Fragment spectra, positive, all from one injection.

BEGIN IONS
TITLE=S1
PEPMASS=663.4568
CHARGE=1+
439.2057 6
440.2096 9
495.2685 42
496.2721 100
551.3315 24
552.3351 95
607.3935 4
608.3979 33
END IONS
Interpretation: [M+H]+ of C42H63O4P, probably Tris(2,4-di-tert-butylphenyl)phosphate, CC(C)(C)c1ccc(OP(=O)(Oc2ccc(C(C)(C)C)cc2C(C)(C)C)Oc2ccc(C(C)(C)C)cc2C(C)(C)C)c(C(C)(C)C)c1. Eluted at 21.4 min.

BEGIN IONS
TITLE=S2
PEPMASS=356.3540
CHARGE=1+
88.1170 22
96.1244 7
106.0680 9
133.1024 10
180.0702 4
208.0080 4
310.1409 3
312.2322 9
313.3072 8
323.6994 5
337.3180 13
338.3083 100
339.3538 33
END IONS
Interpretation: Tentative composition C22H46NO2+. Some main peaks are unassigned, so the spectrum may be mixed. Eluted at 21.1 min.

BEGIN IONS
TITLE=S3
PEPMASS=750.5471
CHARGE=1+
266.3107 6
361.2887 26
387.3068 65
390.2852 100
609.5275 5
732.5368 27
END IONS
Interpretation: Tentative composition C43H77NO7P+. Class: Glycerophospholipids. Eluted at 20.4 min.
Assigned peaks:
  732.5368 C43H75NO6P+ loss of H2O
  609.5275 C41H69O3+
  387.3068 C29H39+
  361.2887 C20H42O3P+

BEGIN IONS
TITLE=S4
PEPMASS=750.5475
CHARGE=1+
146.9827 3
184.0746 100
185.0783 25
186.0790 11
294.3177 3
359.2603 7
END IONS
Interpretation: Tentative composition C43H77NO7P+. Class: Glycerophospholipids. Eluted at 21.0 min.
Assigned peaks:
  359.2603 C23H35O3+
  184.0746 C5H15NO4P+

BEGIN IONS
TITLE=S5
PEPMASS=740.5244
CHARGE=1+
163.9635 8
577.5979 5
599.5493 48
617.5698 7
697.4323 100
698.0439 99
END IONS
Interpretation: Ion formula C39H76NNaO8P+; adduct and structure open. A better scan would help confirm this. Some main peaks are unassigned, so the spectrum may be mixed. Eluted at 21.0 min.

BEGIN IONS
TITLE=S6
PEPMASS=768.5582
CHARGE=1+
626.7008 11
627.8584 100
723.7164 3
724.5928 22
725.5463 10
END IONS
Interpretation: Tentative composition C43H79NO8P+. Some main peaks are unassigned, so the spectrum may be mixed. Eluted at 21.2 min.

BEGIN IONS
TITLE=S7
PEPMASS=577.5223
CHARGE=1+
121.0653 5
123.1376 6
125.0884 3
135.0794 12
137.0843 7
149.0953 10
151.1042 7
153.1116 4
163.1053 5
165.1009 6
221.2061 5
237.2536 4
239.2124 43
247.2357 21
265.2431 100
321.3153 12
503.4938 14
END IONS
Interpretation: Tentative composition C37H69O4+. A better scan would help confirm this. Some main peaks are unassigned, so the spectrum may be mixed. Eluted at 21.0 min.

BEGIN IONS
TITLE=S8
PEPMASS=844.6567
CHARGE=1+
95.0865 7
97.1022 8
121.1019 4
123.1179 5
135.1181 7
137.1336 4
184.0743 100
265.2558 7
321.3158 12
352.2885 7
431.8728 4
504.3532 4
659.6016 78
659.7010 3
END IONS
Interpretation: Fragments with one fitting formula: 135.1181 C10H15+, 123.1179 C9H15+, 97.1022 C7H13+, 95.0865 C7H11+. Eluted at 20.8 min.

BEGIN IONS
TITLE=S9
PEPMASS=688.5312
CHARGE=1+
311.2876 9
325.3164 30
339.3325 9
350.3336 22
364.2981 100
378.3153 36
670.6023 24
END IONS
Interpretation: Ion C38H75NO7P+, likely [M+H]+ of C38H74NO7P; structure open. Class: Glycerophospholipids. A better scan would help confirm this. Eluted at 21.2 min.
Assigned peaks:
  378.3153 C20H45NO3P+
  364.2981 C23H40O3+•

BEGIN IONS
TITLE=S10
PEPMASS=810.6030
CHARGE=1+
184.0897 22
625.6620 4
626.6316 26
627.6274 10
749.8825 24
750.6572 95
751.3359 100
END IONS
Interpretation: Tentative composition C46H85NO8P+. A better scan would help confirm this. Some main peaks are unassigned, so the spectrum may be mixed. Eluted at 20.9 min.

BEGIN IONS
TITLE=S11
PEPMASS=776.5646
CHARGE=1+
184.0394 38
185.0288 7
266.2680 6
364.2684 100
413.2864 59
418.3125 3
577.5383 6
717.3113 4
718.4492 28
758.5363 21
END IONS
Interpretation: Tentative composition C45H79NO7P+. A better scan would help confirm this. Eluted at 21.1 min.

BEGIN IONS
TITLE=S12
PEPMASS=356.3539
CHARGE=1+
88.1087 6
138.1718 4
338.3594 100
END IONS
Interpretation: Ion formula C22H46NO2+; adduct and structure open. Some main peaks are unassigned, so the spectrum may be mixed. Eluted at 21.5 min.

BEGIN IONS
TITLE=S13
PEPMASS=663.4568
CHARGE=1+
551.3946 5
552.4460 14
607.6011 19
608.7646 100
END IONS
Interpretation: Ion formula C42H64O4P+; adduct and structure open. A better scan would help confirm this. Some main peaks are unassigned, so the spectrum may be mixed. Eluted at 21.4 min.

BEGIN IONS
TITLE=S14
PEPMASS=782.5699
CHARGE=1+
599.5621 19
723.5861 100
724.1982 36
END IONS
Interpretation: Tentative composition C42H82NNaO8P+. Some main peaks are unassigned, so the spectrum may be mixed. Eluted at 20.7 min.

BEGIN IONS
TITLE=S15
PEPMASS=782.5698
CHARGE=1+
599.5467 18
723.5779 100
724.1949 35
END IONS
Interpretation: Tentative composition C42H82NNaO8P+. Eluted at 20.8 min.

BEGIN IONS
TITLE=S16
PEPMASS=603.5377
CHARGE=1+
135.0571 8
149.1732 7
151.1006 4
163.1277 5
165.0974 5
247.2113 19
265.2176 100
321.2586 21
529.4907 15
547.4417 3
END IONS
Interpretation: Tentative composition C39H71O4+. A better scan would help confirm this. Eluted at 21.2 min.
Assigned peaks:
  321.2586 C24H33+
  265.2176 C17H29O2+

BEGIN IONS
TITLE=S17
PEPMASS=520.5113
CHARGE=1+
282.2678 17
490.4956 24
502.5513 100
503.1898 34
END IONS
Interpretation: Tentative composition C34H66NO2+. Some main peaks are unassigned, so the spectrum may be mixed. Eluted at 21.0 min.

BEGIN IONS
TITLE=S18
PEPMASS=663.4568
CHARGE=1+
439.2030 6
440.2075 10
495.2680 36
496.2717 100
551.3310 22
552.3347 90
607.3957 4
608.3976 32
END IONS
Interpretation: [M+H]+ of C42H63O4P, probably Tris(2,4-di-tert-butylphenyl)phosphate, CC(C)(C)c1ccc(OP(=O)(Oc2ccc(C(C)(C)C)cc2C(C)(C)C)Oc2ccc(C(C)(C)C)cc2C(C)(C)C)c(C(C)(C)C)c1. Eluted at 21.5 min.

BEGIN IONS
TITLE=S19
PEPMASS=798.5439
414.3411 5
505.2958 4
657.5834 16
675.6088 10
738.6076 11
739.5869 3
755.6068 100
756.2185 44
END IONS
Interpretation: Ion formula C45H78NNaO7P+; adduct and structure open. A better scan would help confirm this. Some main peaks are unassigned, so the spectrum may be mixed. Eluted at 21.7 min.

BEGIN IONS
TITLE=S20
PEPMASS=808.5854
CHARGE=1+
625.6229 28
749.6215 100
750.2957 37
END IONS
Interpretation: Ion formula C44H84NNaO8P+; adduct and structure open. A better scan would help confirm this. Eluted at 20.8 min.

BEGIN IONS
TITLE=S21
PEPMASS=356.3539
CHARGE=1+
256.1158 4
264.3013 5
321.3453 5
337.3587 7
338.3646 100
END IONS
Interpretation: Ion formula C22H46NO2+; adduct and structure open. Some main peaks are unassigned, so the spectrum may be mixed. Eluted at 21.8 min.

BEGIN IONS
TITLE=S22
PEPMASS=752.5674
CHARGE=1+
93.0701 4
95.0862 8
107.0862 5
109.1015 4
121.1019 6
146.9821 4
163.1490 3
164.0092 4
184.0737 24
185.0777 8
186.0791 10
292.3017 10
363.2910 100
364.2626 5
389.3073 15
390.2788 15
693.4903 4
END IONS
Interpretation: Fragments with one fitting formula: 121.1019 C9H13+, 107.0862 C8H11+, 95.0862 C7H11+. Eluted at 21.4 min.

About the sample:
Organism or sample type: Homo sapiens
Mass spectrometer: LTQ Orbitrap Velos
Material: cells
Strain: HEK293T
Treatment: viral protein NSP2 plasmid
Time: 48 h
Project: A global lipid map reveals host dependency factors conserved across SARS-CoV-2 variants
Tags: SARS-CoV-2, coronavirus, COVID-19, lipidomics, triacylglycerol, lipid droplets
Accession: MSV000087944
